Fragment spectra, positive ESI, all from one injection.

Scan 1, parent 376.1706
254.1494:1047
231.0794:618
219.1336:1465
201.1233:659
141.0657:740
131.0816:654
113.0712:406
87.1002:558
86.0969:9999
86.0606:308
Tentative composition C15H26N3O8+. Confidence 0.53. Retention time: 0.5 min.
Peak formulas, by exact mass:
  m/z 86.0969 C5H12N+
  m/z 113.0712 C5H9N2O+
  m/z 131.0816 C5H11N2O2+
  m/z 141.0657 C6H9N2O2+
  m/z 201.1233 C9H17N2O3+
  m/z 219.1336 C9H19N2O4+
  m/z 254.1494 C12H20N3O3+
Ranked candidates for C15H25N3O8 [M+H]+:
  Leu-Asp-Glu, CC(C)CC(N)C(=O)NC(CC(=O)O)C(=O)NC(CCC(=O)O)C(=O)O (0.14)
  Leu-Glu-Asp, CC(C)CC(N)C(=O)NC(CCC(=O)O)C(=O)NC(CC(=O)O)C(=O)O (0.07)
  Ile-Asp-Glu, CCC(C)C(N)C(=O)NC(CC(=O)O)C(=O)NC(CCC(=O)O)C(=O)O (0.05)
  Ile-Glu-Asp, CCC(C)C(N)C(=O)NC(CCC(=O)O)C(=O)NC(CC(=O)O)C(=O)O (0.03)
  none of these (0.71)

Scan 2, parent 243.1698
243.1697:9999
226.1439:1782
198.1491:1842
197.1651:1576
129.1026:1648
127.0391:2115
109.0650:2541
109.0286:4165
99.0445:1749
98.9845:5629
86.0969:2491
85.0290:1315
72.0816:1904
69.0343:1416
Losses from the precursor: NH3 to 226.1439, CH3NO to 198.1491, CH2O2 to 197.1651. Small ions: 129.1026 C6H13N2O+, 127.0391 C6H7O3+, 109.0650 C7H9O+, 99.0445 C5H7O2+, 86.0969 C5H12N+. Retention time: 0.6 min.

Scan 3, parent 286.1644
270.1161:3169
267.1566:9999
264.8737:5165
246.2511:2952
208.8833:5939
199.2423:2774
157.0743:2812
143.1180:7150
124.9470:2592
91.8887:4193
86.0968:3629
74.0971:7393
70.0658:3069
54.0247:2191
Small ions: 143.1180 C7H15N2O+, 86.0968 C5H12N+. Retention time: 1.9 min.

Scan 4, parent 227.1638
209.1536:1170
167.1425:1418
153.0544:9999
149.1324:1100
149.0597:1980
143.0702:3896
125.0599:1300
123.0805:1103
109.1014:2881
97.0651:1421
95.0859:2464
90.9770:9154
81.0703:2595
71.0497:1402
Composition C13H23O3+; not identified further. Some main peaks are unassigned, so the spectrum may be mixed. Retention time: 3.9 min.

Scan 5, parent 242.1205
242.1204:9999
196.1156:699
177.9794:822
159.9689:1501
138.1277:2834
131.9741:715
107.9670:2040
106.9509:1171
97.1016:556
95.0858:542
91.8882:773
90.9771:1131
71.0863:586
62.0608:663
Losses from the precursor: CH2O2 to 196.1156. Small ions: 138.1277 C9H16N+, 97.1016 C7H13+, 95.0858 C7H11+. Retention time: 4.9 min.

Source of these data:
Source: Homo sapiens
Mass spectrometer: Q Exactive
Study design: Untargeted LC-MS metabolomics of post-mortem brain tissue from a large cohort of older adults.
This injection: material: brain tissue
Title: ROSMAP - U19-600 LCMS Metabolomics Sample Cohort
Tags: brain
Accession: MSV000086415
